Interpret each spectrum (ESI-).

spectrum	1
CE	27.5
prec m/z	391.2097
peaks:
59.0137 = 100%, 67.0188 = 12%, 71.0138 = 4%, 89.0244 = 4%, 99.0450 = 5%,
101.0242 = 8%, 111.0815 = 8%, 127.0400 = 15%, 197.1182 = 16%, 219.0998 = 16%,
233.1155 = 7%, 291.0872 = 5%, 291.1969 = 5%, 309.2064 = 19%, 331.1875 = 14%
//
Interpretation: Low-mass fragments fit 127.0400 C6H7O3-, 111.0815 C7H11O-, 101.0242 C4H5O3-, 99.0450 C5H7O2-, 67.0188 C4H3O-, 59.0137 C2H3O2-. Ranked ion formulas (unconfirmed): C17H31N2O8-, score 0.14.

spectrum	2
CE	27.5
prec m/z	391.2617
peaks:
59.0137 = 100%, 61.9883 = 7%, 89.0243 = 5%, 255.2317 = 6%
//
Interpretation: Low-mass fragments fit 89.0243 C3H5O3-, 59.0137 C2H3O2-. Ranked ion formulas (unconfirmed): C22H35N2O4-, score 0.16; C20H40O5P-, score 0.13.

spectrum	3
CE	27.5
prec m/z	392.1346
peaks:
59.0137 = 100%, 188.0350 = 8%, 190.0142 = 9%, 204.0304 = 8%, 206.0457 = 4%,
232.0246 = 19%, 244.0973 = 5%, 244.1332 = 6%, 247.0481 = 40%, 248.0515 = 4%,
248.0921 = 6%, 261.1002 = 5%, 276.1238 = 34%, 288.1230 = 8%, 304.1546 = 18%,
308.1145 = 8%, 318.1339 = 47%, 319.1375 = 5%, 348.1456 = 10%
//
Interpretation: Precursor loses C2H2O3 to 318.1339. Low-mass fragments fit 59.0137 C2H3O2-.

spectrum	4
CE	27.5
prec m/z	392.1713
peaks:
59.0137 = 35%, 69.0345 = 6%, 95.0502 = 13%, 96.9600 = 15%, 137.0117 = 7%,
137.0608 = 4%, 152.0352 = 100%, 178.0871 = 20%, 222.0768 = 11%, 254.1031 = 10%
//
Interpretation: Tentative composition C20H26NO7-. Confidence 0.70.
Peak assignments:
254.1031 C12H16NO5-
222.0768 C11H12NO4-
178.0871 C10H12NO2-
152.0352 C7H6NO3-
137.0608 C8H9O2-
95.0502 C6H7O-
69.0345 C4H5O-
59.0137 C2H3O2-

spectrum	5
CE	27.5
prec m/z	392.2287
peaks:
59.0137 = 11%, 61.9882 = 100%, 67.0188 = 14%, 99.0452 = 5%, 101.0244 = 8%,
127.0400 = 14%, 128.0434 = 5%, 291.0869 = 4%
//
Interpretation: Ranked ion formulas (unconfirmed): C18H34NO8-, score 0.85. If C18H34NO8-: fragments: 127.0400 C6H7O3-, 101.0244 C4H5O3-, 99.0452 C5H7O2-, 67.0188 C4H3O-, 59.0137 C2H3O2-.

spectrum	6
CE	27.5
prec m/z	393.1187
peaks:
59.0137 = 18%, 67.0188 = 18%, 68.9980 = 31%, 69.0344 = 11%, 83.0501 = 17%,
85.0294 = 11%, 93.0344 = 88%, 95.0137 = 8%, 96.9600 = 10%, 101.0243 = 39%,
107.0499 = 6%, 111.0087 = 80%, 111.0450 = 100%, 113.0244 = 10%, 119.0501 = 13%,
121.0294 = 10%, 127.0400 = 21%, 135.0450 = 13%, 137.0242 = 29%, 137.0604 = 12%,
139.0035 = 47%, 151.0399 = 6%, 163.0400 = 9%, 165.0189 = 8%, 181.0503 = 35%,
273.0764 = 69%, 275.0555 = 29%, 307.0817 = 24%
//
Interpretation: Tentative composition C19H21O9-. Confidence 0.82.
Peak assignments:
181.0503 C9H9O4-
165.0189 C8H5O4-
163.0400 C9H7O3-
151.0399 C8H7O3-
137.0604 C8H9O2-
137.0242 C7H5O3-
135.0450 C8H7O2-
127.0400 C6H7O3-
121.0294 C7H5O2-
119.0501 C8H7O-
113.0244 C5H5O3-
111.0450 C6H7O2-
111.0087 C5H3O3-
107.0499 C7H7O-
101.0243 C4H5O3-
95.0137 C5H3O2-
93.0344 C6H5O-
85.0294 C4H5O2-
83.0501 C5H7O-
69.0344 C4H5O-
68.9980 C3HO2-
67.0188 C4H3O-
59.0137 C2H3O2-

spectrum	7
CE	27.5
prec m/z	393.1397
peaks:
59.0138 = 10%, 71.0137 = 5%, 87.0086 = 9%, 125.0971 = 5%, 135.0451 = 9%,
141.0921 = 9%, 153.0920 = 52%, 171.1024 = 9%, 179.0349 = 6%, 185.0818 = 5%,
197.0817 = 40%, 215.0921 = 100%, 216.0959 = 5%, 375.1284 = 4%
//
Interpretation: Low-mass fragments fit 141.0921 C8H13O2-, 87.0086 C3H3O3-, 71.0137 C3H3O2-, 59.0138 C2H3O2-.

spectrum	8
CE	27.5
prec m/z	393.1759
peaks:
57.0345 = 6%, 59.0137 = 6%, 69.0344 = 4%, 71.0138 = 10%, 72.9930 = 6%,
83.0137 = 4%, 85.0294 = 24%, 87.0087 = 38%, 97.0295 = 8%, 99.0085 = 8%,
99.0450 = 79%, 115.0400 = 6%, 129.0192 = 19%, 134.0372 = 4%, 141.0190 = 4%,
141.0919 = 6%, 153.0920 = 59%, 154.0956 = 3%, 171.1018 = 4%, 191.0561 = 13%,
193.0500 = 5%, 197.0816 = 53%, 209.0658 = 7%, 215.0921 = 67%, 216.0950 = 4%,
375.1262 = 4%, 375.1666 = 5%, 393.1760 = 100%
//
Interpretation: Low-mass fragments fit 115.0400 C5H7O3-, 99.0450 C5H7O2-, 99.0085 C4H3O3-, 97.0295 C5H5O2-, 87.0087 C3H3O3-, 85.0294 C4H5O2-, 72.9930 C2HO3-, 71.0138 C3H3O2-, 59.0137 C2H3O2-, 57.0345 C3H5O-.

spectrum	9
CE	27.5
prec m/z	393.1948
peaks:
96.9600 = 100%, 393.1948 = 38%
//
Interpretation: Ion C18H33O7S-, likely [M-H]- of C18H34O7S; structure open. Confidence 0.71.
Peak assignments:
393.1948 C18H33O7S- precursor
96.9600 HO4S-

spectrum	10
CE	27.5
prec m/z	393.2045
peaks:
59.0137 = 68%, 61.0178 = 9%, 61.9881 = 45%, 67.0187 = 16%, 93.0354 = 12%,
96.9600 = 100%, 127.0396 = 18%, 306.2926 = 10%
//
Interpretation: Low-mass fragments fit 93.0354 C6H5O-, 67.0187 C4H3O-, 59.0137 C2H3O2-.

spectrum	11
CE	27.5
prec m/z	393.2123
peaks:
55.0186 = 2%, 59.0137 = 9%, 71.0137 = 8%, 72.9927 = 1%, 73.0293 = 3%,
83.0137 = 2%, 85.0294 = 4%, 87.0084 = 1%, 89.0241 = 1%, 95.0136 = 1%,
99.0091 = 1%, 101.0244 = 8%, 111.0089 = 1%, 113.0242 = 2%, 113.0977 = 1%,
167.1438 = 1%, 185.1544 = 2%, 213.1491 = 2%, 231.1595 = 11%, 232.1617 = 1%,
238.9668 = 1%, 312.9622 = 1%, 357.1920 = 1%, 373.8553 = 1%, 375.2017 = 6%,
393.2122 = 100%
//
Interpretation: Ion C18H33O9-, likely [M-H]- of C18H34O9; structure open. Confidence 0.99.
Peak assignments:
393.2122 C18H33O9- precursor
357.1920 C18H29O7- (2 H2O lost)
185.1544 C11H21O2-
167.1438 C11H19O-
113.0977 C7H13O-
113.0242 C5H5O3-
111.0089 C5H3O3-
101.0244 C4H5O3-
99.0091 C4H3O3-
95.0136 C5H3O2-
89.0241 C3H5O3-
87.0084 C3H3O3-
85.0294 C4H5O2-
83.0137 C4H3O2-
73.0293 C3H5O2-
72.9927 C2HO3-
71.0137 C3H3O2-
59.0137 C2H3O2-
55.0186 C3H3O-

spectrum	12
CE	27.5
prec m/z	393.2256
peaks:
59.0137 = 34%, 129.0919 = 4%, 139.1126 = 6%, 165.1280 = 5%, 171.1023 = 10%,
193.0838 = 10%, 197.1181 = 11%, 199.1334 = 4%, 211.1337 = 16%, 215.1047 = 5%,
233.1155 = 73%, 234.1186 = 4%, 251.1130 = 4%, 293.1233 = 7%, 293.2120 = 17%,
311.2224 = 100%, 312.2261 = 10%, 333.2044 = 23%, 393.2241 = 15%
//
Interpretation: Precursor loses C2H4O2 to 333.2044. Low-mass fragments fit 59.0137 C2H3O2-.

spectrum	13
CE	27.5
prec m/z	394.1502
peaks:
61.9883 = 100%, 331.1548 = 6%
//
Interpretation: Ranked ion formulas (unconfirmed): C19H24NO8-, score 0.61.

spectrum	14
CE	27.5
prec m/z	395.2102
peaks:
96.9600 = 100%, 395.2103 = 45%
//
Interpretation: Tentative composition C18H35O7S-. Confidence 0.67.
Chance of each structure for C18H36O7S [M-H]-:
0.09 10-hydroxy-9-sulfooxyoctadecanoic acid, CCCCCCCCC(O)C(CCCCCCCC(=O)O)OS(=O)(=O)O
0.07 9-hydroxy-10-sulfooxyoctadecanoic acid, CCCCCCCCC(OS(=O)(=O)O)C(O)CCCCCCCC(=O)O
0.84 none of these
Peak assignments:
395.2103 C18H35O7S- precursor
96.9600 HO4S-

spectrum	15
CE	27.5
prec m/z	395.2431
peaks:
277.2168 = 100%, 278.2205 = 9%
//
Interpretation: Tentative composition C22H35O6-.

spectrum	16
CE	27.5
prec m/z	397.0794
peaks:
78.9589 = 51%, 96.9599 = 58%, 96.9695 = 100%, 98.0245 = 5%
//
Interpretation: Reads as inorganic or metal-containing ion. Confidence 0.65.

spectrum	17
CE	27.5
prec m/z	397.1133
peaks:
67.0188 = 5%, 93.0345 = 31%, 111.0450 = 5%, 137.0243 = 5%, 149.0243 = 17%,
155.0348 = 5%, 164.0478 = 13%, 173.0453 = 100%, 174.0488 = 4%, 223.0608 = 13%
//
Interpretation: Tentatively 4-Sinapoylquinic acid, COc1cc(C=CC(=O)OC2C(O)CC(O)(C(=O)O)CC2O)cc(OC)c1O or a related isomer (C18H22O10, [M-H]-). Confidence 0.52.
Chance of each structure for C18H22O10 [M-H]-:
0.30 4-Sinapoylquinic acid, COc1cc(C=CC(=O)OC2C(O)CC(O)(C(=O)O)CC2O)cc(OC)c1O
0.08 3-O-sinapoylquinic acid, COc1cc(C=CC(=O)OC2CC(O)(C(=O)O)CC(O)C2O)cc(OC)c1O
0.62 none of these
Peak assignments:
223.0608 C11H11O5-
173.0453 C7H9O5-
164.0478 C9H8O3-•
155.0348 C7H7O4-
149.0243 C8H5O3-
137.0243 C7H5O3-
111.0450 C6H7O2-
93.0345 C6H5O-
67.0188 C4H3O-

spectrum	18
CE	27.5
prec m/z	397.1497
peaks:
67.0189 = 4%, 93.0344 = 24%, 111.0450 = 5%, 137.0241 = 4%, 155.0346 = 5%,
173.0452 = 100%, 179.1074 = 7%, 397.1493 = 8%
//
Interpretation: Tentative composition C19H25O9-. Confidence 0.51.
Peak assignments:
397.1493 C19H25O9- precursor
179.1074 C11H15O2-
173.0452 C7H9O5-
155.0346 C7H7O4-
137.0241 C7H5O3-
111.0450 C6H7O2-
93.0344 C6H5O-
67.0189 C4H3O-

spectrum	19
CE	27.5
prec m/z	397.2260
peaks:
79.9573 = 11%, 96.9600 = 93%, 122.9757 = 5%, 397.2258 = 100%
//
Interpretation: Tentatively 2-[2-(2-dodecoxyethoxy)ethoxy]ethyl hydrogen sulfate, CCCCCCCCCCCCOCCOCCOCCOS(=O)(=O)O or a related isomer (C18H38O7S, [M-H]-). Confidence 0.59.
Chance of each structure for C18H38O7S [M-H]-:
0.59 2-[2-(2-dodecoxyethoxy)ethoxy]ethyl hydrogen sulfate, CCCCCCCCCCCCOCCOCCOCCOS(=O)(=O)O
0.41 none of these
Peak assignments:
397.2258 C18H37O7S- precursor
122.9757 C2H3O4S-
96.9600 HO4S-

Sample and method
Organism listed for the study: Osmanthus fragrans
MS platform: Q Exactive
Dataset: Reference metabolome of Osmanthus fragrans, several tissues, redundant spectra removed
